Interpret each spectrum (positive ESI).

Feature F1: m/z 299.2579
strong (>30%): 95.0857 [C7H11+] 81.0702 [C6H9+] 83.0858 [C6H11+] 97.1014 [C7H13+] 217.1956 [C16H25+] 121.1014 [C9H13+] 135.1170 [C10H15+] 109.1014 [C8H13+] 235.2059 [C16H27O+] 93.0701 [C7H9+] 133.1015 [C10H13+] 147.1171 [C11H15+] 107.0857 [C8H11+]
medium (5-30%): 119.0858 [C9H11+] 161.1327 [C12H17+] 105.0701 [C8H9+] 123.1170 [C9H15+] 111.1170 [C8H15+] 79.0546 [C6H7+] 91.0544 [C7H7+] 97.0650 [C6H9O+] 137.1326 [C10H17+] 175.1483 139.1120 [C9H15O+] 111.0807 [C7H11O+] 253.2169 [C16H29O2+] 149.1329 [C11H17+] 153.1280 [C10H17O+]
Assignment: C18H35O3+; most likely C18H34O3 as [M+H]+. No structure assigned. Confidence 0.77. Eluted at 11.5 min.
Chance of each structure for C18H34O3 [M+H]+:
  FA 18:1+1O, CCCCCCCCC1OC1CCCCCCCC(=O)O (0.23)
  10-Oxooctadecanoic acid, CCCCCCCCC(=O)CCCCCCCCC(=O)O (0.05)
  12-Oxooctadecanoic acid, CCCCCCC(=O)CCCCCCCCCCC(=O)O (0.04)
  other (0.68)

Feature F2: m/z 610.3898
strong (>30%): 145.1015 [C11H13+] 610.3906 [precursor] 461.2693 [C30H37O4+]
medium (5-30%): 105.0701 [C8H9+] 332.0855 593.3646 [C40H49O4+] 331.0823 130.0779 117.0697 [C9H9+]
weak (<5%): 199.1490 [C15H19+] 143.0858 119.0856 334.0911 333.0870 215.0706 107.0858 131.0858 91.0544 316.0542 447.3485 257.1184 93.0699 239.1072
Assignment: Tentative composition C40H52NO4+. Confidence 0.76. Eluted at 11.4 min.

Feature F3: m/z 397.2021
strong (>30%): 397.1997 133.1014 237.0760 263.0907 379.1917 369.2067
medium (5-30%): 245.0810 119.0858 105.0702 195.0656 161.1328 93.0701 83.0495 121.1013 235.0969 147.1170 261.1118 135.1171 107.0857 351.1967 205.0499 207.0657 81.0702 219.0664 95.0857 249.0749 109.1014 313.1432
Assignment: Reads as metal adduct ion. Confidence 0.52. Eluted at 11.5 min.

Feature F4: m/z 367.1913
strong (>30%): 339.1962 [C22H27O3+] 367.1911 [precursor]
medium (5-30%): 217.0865 [C13H13O3+] 219.1019 [C13H15O3+] 257.1175 [C16H17O3+] 109.1014 [C8H13+] 321.1851 [C22H25O2+] 203.1069 [C13H15O2+] 121.1014 [C9H13+] 271.1329 [C17H19O3+] 283.1329 [C18H19O3+] 231.1020 [C14H15O3+] 133.1014 [C10H13+] 189.0913 [C12H13O2+] 245.1176 [C15H17O3+] 297.1480 [C19H21O3+] 191.1067 [C12H15O2+] 243.1017 [C15H15O3+] 161.0962 [C11H13O+]
weak (<5%): 299.1275 [C18H19O4+] 217.1202 229.1222 [C15H17O2+] 311.1999 [C21H27O2+] 245.0808 [C14H13O4+] 95.0856 [C7H11+] 259.1336 [C16H19O3+] 81.0701 [C6H9+] 107.0857
Assignment: Tentative composition C23H27O4+. Another ion of the same compound would help confirm this. Confidence 0.57. Eluted at 11.6 min.

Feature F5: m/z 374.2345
strong (>30%): 374.2350 [precursor] 356.2242 [C17H35NNaO3S+] 96.0446 [C5H6NO+] 339.1972
medium (5-30%): 104.9619 [H2NaO3S+] 81.0702 [C6H9+] 145.9887 [C2H5NNaO3S+] 95.0857 [C7H11+] 275.2343 109.1014 [C8H13+] 83.0857 [C6H11+]
weak (<5%): 119.0859 [C9H11+] 123.1173 [C9H15+] 97.1015 [C7H13+] 107.0857 [C8H11+] 259.2408 93.0699 [C7H9+] 274.2502 109.0650 111.1169 105.0699 121.1014 252.2693 70.0657 71.0859 79.0545 121.8734
Assignment: Tentative composition C17H37NNaO4S+. Confidence 0.66. Eluted at 11.6 min.

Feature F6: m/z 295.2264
strong (>30%): 277.2165 [C18H29O2+] 81.0702 [C6H9+] 295.2277 [precursor] 93.0701 [C7H9+] 111.0807 [C7H11O+] 95.0857 [C7H11+] 91.0544 [C7H7+] 133.1014 [C10H13+] 107.0857 [C8H11+] 79.0546 [C6H7+] 109.1014 [C8H13+] 121.1014 [C9H13+] 105.0702 [C8H9+] 83.0858 [C6H11+]
medium (5-30%): 135.1171 [C10H15+] 119.0857 [C9H11+] 147.1171 [C11H15+] 125.0964 [C8H13O+] 149.1327 [C11H17+] 151.1123 [C10H15O+] 95.0493 [C6H7O+] 165.1277 [C11H17O+] 83.0493 [C5H7O+] 97.1015 [C7H13+] 97.0651 [C6H9O+] 139.1121 [C9H15O+] 123.0806 [C8H11O+] 131.0858 [C10H11+]
Assignment: A weak lead: FA 18:3;O, C18H30O3, [M+H]+. Confidence 0.53. Eluted at 11.4 min.

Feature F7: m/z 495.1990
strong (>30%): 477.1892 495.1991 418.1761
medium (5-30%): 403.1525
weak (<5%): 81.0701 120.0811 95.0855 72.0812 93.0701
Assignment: Losses from the precursor: H2O to 477.1892. Formula candidates: C23H31N2O10+ 0.21. Eluted at 11.5 min.

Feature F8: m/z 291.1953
strong (>30%): 291.1952 [precursor] 99.0806 [C6H11O+] 71.0860 [C5H11+] 193.1224 [C12H17O2+] 93.0701 [C7H9+] 81.0702 [C6H9+] 95.0857 [C7H11+]
medium (5-30%): 107.0858 [C8H11+] 217.1230 [C14H17O2+] 95.0493 [C6H7O+] 105.0700 [C8H9+] 79.0545 [C6H7+] 273.1860 [C18H25O2+] 151.1121 [C10H15O+] 119.0859 [C9H11+] 107.0496 [C7H7O+] 175.1123 [C12H15O+] 91.0545 [C7H7+] 121.1014 [C9H13+] 133.1013 [C10H13+] 131.0858 [C10H11+] 109.1014 [C8H13+] 135.1171 [C10H15+] 145.1014 [C11H13+] 149.0969 [C10H13O+] 177.0917 [C11H13O2+] 245.1911 [C17H25O+] 109.0651 [C7H9O+]
Assignment: A weak lead: FA 18:4;O2, C18H28O4, [M+H-H2O]+. Confidence 0.52. Eluted at 11.4 min.

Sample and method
Species: Solanum lycopersicum
MS platform: Q Exactive
Sample: material: Surface; method: Scherzo column, positive ESI, Q Exactive; extract: moist swab (50% ethanol)
Title: Tomato Endophyte Positive Mode
Accession: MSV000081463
